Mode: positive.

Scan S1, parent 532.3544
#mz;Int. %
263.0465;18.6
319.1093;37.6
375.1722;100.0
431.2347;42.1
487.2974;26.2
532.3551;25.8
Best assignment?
Formula candidates: C31H51NO4P+ (score 0.36, explains 100%). Losses from the precursor: C2H7N to 487.2974. Elutes at 377 s.

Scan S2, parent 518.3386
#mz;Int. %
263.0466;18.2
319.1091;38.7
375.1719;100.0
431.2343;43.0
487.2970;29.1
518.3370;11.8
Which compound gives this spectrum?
Formula candidates: C30H49NO4P+ (score 0.40, explains 97%). Losses from the precursor: CH5N to 487.2970. Elutes at 379 s.

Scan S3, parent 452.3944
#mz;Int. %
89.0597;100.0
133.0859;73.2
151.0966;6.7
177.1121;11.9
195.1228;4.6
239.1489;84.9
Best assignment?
Likely CCCCCCCCCCCCCCOCCOCCOCCOCCOCCO or a close isomer (C24H50O6, [M+NH4]+). Class: Organooxygen compounds. Estimated probability 0.75. Elutes at 380 s.
Structure candidates for C24H50O6 [M+NH4]+, most likely first: 0.75 CCCCCCCCCCCCCCOCCOCCOCCOCCOCCO; 0.25 none of these
Fragment ions: m/z 151.0966 C6H15O4+; m/z 195.1228 C8H19O5+; m/z 239.1489 C10H23O6+

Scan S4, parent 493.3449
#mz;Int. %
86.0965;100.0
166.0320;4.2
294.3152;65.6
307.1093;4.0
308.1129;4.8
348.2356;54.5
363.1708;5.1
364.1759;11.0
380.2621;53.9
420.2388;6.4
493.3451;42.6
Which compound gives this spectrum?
Formula candidates: C28H49N2O3S+ (score 0.36, explains 67%). Low-mass fragments fit 86.0965 C5H12N+. Possible markers: 86.0965 (leucine or isoleucine immonium). Elutes at 381 s.

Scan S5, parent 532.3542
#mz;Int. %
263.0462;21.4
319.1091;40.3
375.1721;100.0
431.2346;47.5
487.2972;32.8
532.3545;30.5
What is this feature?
Best ion formula, uncertain: C31H48NO6+. The selected precursor is its M+2 isotope peak. Elutes at 383 s.

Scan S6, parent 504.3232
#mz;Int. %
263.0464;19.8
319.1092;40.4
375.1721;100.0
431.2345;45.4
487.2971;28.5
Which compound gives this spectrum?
[M+NH4]+ of C29H43O4P; best candidate, uncertain: CC(C)(C)c1cc2c(c(C(C)(C)C)c1)OP(=O)(O)Oc1c(cc(C(C)(C)C)cc1C(C)(C)C)C2. Estimated probability 0.63. Elutes at 384 s.
Structure candidates for C29H43O4P [M+NH4]+, most likely first: 0.63 CC(C)(C)c1cc2c(c(C(C)(C)C)c1)OP(=O)(O)Oc1c(cc(C(C)(C)C)cc1C(C)(C)C)C2; 0.37 none of these
Fragment ions: m/z 263.0464 C13H12O4P+; m/z 319.1092 C17H20O4P+ loss of C12H27N; m/z 375.1721 C21H28O4P+ loss of C8H19N; m/z 431.2345 C25H36O4P+ loss of C4H11N; m/z 487.2971 C29H44O4P+ loss of NH3

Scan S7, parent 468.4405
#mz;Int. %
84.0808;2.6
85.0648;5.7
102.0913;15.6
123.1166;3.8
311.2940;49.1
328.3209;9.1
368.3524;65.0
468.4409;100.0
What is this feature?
Likely CCCCCCCCCCCCCCCCCC(=O)OCCN1C(C)(C)CC(O)CC1(C)C or a close isomer (C29H57NO3, [M+H]+). Estimated probability 0.71. Elutes at 385 s.
Structure candidates for C29H57NO3 [M+H]+, most likely first: 0.71 CCCCCCCCCCCCCCCCCC(=O)OCCN1C(C)(C)CC(O)CC1(C)C; 0.29 none of these
Fragment ions: m/z 84.0808 C5H10N+; m/z 85.0648 C5H9O+; m/z 102.0913 C5H12NO+; m/z 123.1166 C9H15+; m/z 311.2940 C20H39O2+ loss of C9H19NO; m/z 328.3209 C20H42NO2+ loss of C9H16O; m/z 368.3524 C23H46NO2+ loss of C6H12O; m/z 468.4409 precursor

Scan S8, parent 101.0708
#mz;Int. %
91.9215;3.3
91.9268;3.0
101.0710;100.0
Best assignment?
Best ion formula, uncertain: C4H9N2O+. Elutes at 388 s.

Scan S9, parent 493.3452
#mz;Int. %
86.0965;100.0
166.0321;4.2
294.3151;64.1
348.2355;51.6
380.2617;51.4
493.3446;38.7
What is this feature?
Formula candidates: C28H49N2O3S+ (score 0.46, explains 97%). Low-mass fragments fit 86.0965 C5H12N+. Possible markers: 86.0965 (leucine or isoleucine immonium). Elutes at 391 s.

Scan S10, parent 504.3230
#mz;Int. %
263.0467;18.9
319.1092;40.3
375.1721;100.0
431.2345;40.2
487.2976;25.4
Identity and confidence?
[M+NH4]+ of C29H43O4P; best candidate, uncertain: CC(C)(C)c1cc2c(c(C(C)(C)C)c1)OP(=O)(O)Oc1c(cc(C(C)(C)C)cc1C(C)(C)C)C2. Estimated probability 0.63. Elutes at 393 s.
Structure candidates for C29H43O4P [M+NH4]+, most likely first: 0.63 CC(C)(C)c1cc2c(c(C(C)(C)C)c1)OP(=O)(O)Oc1c(cc(C(C)(C)C)cc1C(C)(C)C)C2; 0.37 none of these
Fragment ions: m/z 263.0467 C13H12O4P+; m/z 319.1092 C17H20O4P+ loss of C12H27N; m/z 375.1721 C21H28O4P+ loss of C8H19N; m/z 431.2345 C25H36O4P+ loss of C4H11N; m/z 487.2976 C29H44O4P+ loss of NH3

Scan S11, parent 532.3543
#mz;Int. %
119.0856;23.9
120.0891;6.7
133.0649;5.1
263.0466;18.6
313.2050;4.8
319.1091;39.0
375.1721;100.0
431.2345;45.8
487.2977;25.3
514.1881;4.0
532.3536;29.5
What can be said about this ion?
Best ion formula, uncertain: C31H48NO6+. The selected precursor is its M+2 isotope peak. Elutes at 395 s.

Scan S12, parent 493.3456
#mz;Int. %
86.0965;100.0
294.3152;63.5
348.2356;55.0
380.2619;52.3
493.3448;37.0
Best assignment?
Formula candidates: C28H49N2O3S+ (score 0.48, explains 97%). Low-mass fragments fit 86.0965 C5H12N+. Possible markers: 86.0965 (leucine or isoleucine immonium). Elutes at 397 s.

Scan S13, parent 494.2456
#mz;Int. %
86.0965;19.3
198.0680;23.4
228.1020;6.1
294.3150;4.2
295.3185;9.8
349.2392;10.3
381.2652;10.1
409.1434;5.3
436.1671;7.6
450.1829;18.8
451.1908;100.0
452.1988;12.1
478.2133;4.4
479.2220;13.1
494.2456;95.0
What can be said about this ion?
Losses from the precursor: C3H6 to 452.1988. Low-mass fragments fit 86.0965 C5H12N+. Possible markers: 86.0965 (leucine or isoleucine immonium). Elutes at 404 s.

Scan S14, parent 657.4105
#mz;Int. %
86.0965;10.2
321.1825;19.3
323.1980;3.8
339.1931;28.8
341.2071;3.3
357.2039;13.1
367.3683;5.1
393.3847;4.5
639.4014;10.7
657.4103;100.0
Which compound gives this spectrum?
Losses from the precursor: H2O to 639.4014. Low-mass fragments fit 86.0965 C5H12N+. Possible markers: 86.0965 (leucine or isoleucine immonium). Elutes at 404 s.

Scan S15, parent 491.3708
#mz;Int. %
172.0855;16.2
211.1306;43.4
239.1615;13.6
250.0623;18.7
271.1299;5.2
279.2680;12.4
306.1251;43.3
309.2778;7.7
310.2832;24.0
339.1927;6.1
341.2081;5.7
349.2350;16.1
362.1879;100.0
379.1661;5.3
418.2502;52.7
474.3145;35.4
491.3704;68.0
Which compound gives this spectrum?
Best ion formula, uncertain: C28H52NaO5+. A better scan would help confirm this. Some main peaks are unassigned, so the spectrum may be mixed. Elutes at 407 s.

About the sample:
Organism: Homo sapiens
Acquired on: Q Exactive
Extract: methanol-water (1:1)
Method: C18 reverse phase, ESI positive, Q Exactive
Clinical group: no disease reported
Material: tooth powder
Study: phase2 1000 teeth
